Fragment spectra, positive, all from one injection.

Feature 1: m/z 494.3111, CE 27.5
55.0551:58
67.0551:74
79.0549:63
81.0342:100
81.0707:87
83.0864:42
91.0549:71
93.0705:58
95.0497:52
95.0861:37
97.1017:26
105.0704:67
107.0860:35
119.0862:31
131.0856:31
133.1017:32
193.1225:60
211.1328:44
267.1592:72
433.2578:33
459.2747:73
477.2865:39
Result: C27H44NO7+; most likely C27H40O7 as [M+NH4]+. No structure assigned.
Peak formulas, by exact mass: m/z 55.0551 C4H7+ | m/z 67.0551 C5H7+ | m/z 79.0549 C6H7+ | m/z 81.0342 C5H5O+ | m/z 81.0707 C6H9+ | m/z 83.0864 C6H11+ | m/z 91.0549 C7H7+ | m/z 93.0705 C7H9+ | m/z 95.0497 C6H7O+ | m/z 95.0861 C7H11+ | m/z 97.1017 C7H13+ | m/z 105.0704 C8H9+ | m/z 107.0860 C8H11+ | m/z 119.0862 C9H11+ | m/z 131.0856 C10H11+ | m/z 133.1017 C10H13+ | m/z 193.1225 C12H17O2+ | m/z 211.1328 C12H19O3+ | m/z 267.1592 C15H23O4+ | m/z 433.2578 C25H37O6+ (C2H7NO lost) | m/z 459.2747 C27H39O6+ (H2O + NH3 lost) | m/z 477.2865 C27H41O7+ (NH3 lost)

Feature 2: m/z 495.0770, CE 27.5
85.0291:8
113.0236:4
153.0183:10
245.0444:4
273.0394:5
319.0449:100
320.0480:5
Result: Tentatively Myricetin 3-glucuronide, O=C(O)C1OC(Oc2c(-c3cc(O)c(O)c(O)c3)oc3cc(O)cc(O)c3c2=O)C(O)C(O)C1O or a related isomer (C21H18O14, [M+H]+). Class: Flavonoids.
Peak formulas, by exact mass: m/z 85.0291 C4H5O2+ | m/z 113.0236 C5H5O3+ | m/z 153.0183 C7H5O4+ | m/z 245.0444 C13H9O5+ | m/z 273.0394 C14H9O6+ | m/z 319.0449 C15H11O8+
Ranked candidates for C21H18O14 [M+H]+: Myricetin 3-glucuronide, O=C(O)C1OC(Oc2c(-c3cc(O)c(O)c(O)c3)oc3cc(O)cc(O)c3c2=O)C(O)C(O)C1O (0.65) | something else (0.35)

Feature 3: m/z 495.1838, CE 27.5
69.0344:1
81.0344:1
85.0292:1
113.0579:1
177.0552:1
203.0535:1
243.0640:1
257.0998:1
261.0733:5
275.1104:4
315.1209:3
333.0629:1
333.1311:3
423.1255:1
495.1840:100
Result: Candidate ion formulas, none certain: C22H32NaO11+ 0.73. The first would be C22H32O11 as [M+Na]+. Under C22H32NaO11+: fragment formulas: 423.1255 C18H24NaO10+, 333.1311 C16H22NaO6+, 315.1209 C16H20NaO5+, 275.1104 C10H20NaO7+, 261.0733 C12H14NaO5+, 257.0998 C10H18NaO6+, 243.0640 C12H12NaO4+, 203.0535 C6H12NaO6+, 177.0552 C10H9O3+, 113.0579 C4H10NaO2+, 85.0292 C4H5O2+, 81.0344 C5H5O+, 69.0344 C4H5O+. Neutral losses: C6H10O5 to 333.1311, C6H12O6 to 315.1209.

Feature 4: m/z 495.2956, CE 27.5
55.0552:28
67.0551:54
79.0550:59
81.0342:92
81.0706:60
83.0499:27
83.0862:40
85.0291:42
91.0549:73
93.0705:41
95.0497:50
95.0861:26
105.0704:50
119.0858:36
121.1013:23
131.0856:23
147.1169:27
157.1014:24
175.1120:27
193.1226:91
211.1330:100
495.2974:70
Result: Ion formula probably C27H43O8+.
Peak formulas, by exact mass: m/z 55.0552 C4H7+ | m/z 67.0551 C5H7+ | m/z 79.0550 C6H7+ | m/z 81.0342 C5H5O+ | m/z 81.0706 C6H9+ | m/z 83.0499 C5H7O+ | m/z 83.0862 C6H11+ | m/z 85.0291 C4H5O2+ | m/z 91.0549 C7H7+ | m/z 93.0705 C7H9+ | m/z 95.0497 C6H7O+ | m/z 95.0861 C7H11+ | m/z 105.0704 C8H9+ | m/z 119.0858 C9H11+ | m/z 121.1013 C9H13+ | m/z 131.0856 C10H11+ | m/z 147.1169 C11H15+ | m/z 157.1014 C12H13+ | m/z 175.1120 C12H15O+ | m/z 193.1226 C12H17O2+ | m/z 211.1330 C12H19O3+ | m/z 495.2974 precursor

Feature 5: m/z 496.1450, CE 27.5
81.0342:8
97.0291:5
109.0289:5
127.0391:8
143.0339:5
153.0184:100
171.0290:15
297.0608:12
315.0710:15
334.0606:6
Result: Tentatively O=C(O)C=Cc1ccc(OC2OC(COC(=O)c3cc(O)c(O)c(O)c3)C(O)C(O)C2O)cc1 or a related isomer (C22H22O12, [M+NH4]+).
Peak formulas, by exact mass: m/z 81.0342 C5H5O+ | m/z 97.0291 C5H5O2+ | m/z 109.0289 C6H5O2+ | m/z 127.0391 C6H7O3+ | m/z 143.0339 C6H7O4+ | m/z 153.0184 C7H5O4+ | m/z 171.0290 C7H7O5+ | m/z 297.0608 C13H13O8+ | m/z 315.0710 C13H15O9+
Ranked candidates for C22H22O12 [M+NH4]+: O=C(O)C=Cc1ccc(OC2OC(COC(=O)c3cc(O)c(O)c(O)c3)C(O)C(O)C2O)cc1 (0.34) | something else (0.66)

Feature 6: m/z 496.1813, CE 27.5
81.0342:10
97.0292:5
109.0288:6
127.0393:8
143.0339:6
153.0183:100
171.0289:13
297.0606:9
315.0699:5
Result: Tentatively C=CCc1ccc(OC2OC(COC(=O)c3cc(O)c(O)c(O)c3)C(O)C(O)C2O)c(OC)c1 or a related isomer (C23H26O11, [M+NH4]+).
Peak formulas, by exact mass: m/z 81.0342 C5H5O+ | m/z 97.0292 C5H5O2+ | m/z 109.0288 C6H5O2+ | m/z 127.0393 C6H7O3+ | m/z 143.0339 C6H7O4+ | m/z 153.0183 C7H5O4+ | m/z 171.0289 C7H7O5+ | m/z 297.0606 C13H13O8+
Ranked candidates for C23H26O11 [M+NH4]+: C=CCc1ccc(OC2OC(COC(=O)c3cc(O)c(O)c(O)c3)C(O)C(O)C2O)c(OC)c1 (0.31) | Lindleyin, CC(=O)CCc1ccc(OC2OC(COC(=O)c3cc(O)c(O)c(O)c3)C(O)C(O)C2O)cc1 (0.14) | something else (0.55)

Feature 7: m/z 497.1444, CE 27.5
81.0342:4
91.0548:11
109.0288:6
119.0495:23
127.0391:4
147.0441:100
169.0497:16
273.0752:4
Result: Ion formula probably C26H25O10+.
Peak formulas, by exact mass: m/z 81.0342 C5H5O+ | m/z 91.0548 C7H7+ | m/z 109.0288 C6H5O2+ | m/z 119.0495 C8H7O+ | m/z 127.0391 C6H7O3+ | m/z 147.0441 C9H7O2+ | m/z 169.0497 C8H9O4+ | m/z 273.0752 C15H13O5+

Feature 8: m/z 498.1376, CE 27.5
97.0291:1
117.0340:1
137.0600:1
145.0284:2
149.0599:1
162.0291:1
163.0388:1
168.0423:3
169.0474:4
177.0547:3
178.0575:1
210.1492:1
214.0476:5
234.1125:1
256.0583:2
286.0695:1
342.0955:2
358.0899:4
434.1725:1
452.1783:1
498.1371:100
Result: Candidate ion formulas, none certain: C23H25NNaO10+ 0.41. By mass alone: 137.0600 C8H9O2+.

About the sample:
Organism listed for the study: Persicaria chinensis
MS platform: Q Exactive
Dataset: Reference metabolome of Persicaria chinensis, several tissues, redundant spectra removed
